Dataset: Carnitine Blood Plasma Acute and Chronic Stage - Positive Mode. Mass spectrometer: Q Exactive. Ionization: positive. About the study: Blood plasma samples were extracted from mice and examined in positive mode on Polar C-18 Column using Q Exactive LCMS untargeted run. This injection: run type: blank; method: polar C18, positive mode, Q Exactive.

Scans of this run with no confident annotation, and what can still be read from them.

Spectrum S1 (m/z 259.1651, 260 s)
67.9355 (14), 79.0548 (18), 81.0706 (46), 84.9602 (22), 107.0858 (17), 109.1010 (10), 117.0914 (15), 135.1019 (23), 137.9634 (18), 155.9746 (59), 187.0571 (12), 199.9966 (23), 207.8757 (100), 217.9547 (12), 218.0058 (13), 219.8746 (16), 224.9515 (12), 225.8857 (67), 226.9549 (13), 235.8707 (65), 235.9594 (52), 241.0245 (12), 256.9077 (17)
Low-mass fragments fit 135.1019 C6H15O3+, 81.0706 C6H9+, 79.0548 C6H7+. No confident formula. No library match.

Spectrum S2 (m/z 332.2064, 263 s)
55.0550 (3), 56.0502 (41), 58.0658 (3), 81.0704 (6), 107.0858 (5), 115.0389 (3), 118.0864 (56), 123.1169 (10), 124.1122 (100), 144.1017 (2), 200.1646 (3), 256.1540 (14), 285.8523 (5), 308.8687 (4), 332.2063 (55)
Assigned ions: 124.1122 C8H14N+, 118.0864 C5H12NO2+, 56.0502 C3H6N+. Ion C16H30NO6+, likely [M+H]+ of C16H29NO6; structure open. (p = 0.84)

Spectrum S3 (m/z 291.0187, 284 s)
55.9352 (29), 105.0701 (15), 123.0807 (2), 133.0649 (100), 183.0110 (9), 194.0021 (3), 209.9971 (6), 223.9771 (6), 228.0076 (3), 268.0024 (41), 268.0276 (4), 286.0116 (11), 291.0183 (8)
Probably not a sample metabolite as such: iron adduct ion, FeC13H12N2ONa+. (p = 0.62)

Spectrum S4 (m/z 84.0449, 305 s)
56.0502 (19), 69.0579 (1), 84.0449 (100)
Losses from the precursor: CO to 56.0502. Ion C4H6NO+, likely [M+H]+ of C4H5NO; structure open. (p = 0.80)

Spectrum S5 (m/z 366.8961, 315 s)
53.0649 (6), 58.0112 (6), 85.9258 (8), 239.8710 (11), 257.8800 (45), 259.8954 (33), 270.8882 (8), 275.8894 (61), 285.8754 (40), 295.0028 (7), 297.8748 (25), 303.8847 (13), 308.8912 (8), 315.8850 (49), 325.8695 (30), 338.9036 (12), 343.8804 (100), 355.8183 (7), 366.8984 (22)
Likely inorganic or metal-containing ion. (p = 0.80)

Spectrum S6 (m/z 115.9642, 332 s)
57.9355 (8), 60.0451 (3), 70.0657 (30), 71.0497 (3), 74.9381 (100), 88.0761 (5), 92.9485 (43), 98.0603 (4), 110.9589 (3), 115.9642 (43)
Probably not a sample metabolite as such: nickel adduct ion, NiC2H4NO+. (p = 0.82)

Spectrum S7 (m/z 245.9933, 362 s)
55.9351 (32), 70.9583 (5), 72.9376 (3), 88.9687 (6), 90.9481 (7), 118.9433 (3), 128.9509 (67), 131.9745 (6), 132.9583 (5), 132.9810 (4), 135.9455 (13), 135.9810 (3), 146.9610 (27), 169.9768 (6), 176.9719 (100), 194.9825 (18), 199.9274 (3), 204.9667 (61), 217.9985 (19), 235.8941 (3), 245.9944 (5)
Likely inorganic or metal-containing ion. (p = 0.80)

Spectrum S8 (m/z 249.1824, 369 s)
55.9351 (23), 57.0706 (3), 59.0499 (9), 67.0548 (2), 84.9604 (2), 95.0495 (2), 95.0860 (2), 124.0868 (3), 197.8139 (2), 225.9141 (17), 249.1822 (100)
Low-mass fragments fit 124.0868 C6H10N3+, 59.0499 C3H7O+, 57.0706 C4H9+. No confident formula. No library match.

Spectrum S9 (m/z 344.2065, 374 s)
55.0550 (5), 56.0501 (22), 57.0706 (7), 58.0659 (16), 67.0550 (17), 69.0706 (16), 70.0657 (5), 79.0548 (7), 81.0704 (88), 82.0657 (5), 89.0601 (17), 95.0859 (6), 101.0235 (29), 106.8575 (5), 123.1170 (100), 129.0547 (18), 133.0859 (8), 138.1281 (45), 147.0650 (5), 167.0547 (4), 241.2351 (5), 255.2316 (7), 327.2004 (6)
Main product ions: 123.1170 C9H15+, 81.0704 C6H9+. Ion C17H30NO6+, likely [M+H]+ of C17H29NO6; structure open. (p = 0.86)

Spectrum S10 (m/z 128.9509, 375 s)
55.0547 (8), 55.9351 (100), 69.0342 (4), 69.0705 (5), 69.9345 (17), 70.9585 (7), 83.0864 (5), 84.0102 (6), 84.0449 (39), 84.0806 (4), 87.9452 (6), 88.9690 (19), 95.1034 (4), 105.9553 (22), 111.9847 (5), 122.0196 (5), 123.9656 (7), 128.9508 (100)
Likely inorganic or metal-containing ion. (p = 0.80)

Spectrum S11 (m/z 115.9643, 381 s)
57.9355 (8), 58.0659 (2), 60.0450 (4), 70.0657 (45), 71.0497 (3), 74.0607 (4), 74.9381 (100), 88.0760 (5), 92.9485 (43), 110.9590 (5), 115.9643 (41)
Probably not a sample metabolite as such: nickel adduct ion, NiC2H4NO+. (p = 0.82)

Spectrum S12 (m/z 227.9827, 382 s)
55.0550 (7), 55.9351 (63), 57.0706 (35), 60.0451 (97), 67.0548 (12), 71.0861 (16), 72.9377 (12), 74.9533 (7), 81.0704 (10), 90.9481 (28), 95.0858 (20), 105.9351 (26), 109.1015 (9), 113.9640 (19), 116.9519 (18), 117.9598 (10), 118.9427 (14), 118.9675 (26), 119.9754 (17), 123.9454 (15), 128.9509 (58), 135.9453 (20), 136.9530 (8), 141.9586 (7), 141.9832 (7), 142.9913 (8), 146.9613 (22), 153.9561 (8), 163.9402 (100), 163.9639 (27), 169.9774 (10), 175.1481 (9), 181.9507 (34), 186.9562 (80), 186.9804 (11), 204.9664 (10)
Likely inorganic or metal-containing ion. (p = 0.80)

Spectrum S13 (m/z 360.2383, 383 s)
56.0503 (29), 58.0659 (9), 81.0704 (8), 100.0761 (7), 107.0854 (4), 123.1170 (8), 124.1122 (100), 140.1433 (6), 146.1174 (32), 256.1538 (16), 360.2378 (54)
Main product ions: 256.1538 C13H22NO4+, 146.1174 C7H16NO2+, 124.1122 C8H14N+, 123.1170 C9H15+, 58.0659 C3H8N+, 56.0503 C3H6N+. Ion C18H34NO6+, likely [M+H]+ of C18H33NO6; structure open. (p = 0.81).
Possible structures for C18H33NO6 [M+H]+ (probability): CC(C)(O)CON1C(C)(C)CC(OC(=O)CCCC(=O)O)CC1(C)C (0.21); COC(=O)CCC(=O)OC1CC(C)(C)N(OCC(C)(C)O)C(C)(C)C1 (0.12); not listed (0.67)

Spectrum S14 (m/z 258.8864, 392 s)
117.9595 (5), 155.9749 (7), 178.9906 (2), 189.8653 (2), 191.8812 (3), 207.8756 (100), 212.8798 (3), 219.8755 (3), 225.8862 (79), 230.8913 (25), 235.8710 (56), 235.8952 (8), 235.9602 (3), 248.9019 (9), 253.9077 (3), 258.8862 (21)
Probably not a sample metabolite as such: iron adduct ion, Fe2C4H5NO5+. (p = 0.76)

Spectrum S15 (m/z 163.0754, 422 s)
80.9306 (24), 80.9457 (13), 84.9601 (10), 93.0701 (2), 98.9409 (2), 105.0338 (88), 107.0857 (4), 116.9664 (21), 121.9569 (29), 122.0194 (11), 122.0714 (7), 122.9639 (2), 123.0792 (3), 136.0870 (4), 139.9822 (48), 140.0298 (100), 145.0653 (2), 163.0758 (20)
Fragment formulas: 107.0857 C8H11+, 105.0338 C7H5O+. Ion formula probably C10H11O2+.

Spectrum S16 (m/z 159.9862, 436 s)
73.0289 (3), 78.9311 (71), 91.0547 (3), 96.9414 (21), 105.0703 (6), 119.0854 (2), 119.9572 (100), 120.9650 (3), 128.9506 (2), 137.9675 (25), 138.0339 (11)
Likely inorganic or metal-containing ion. (p = 0.80)
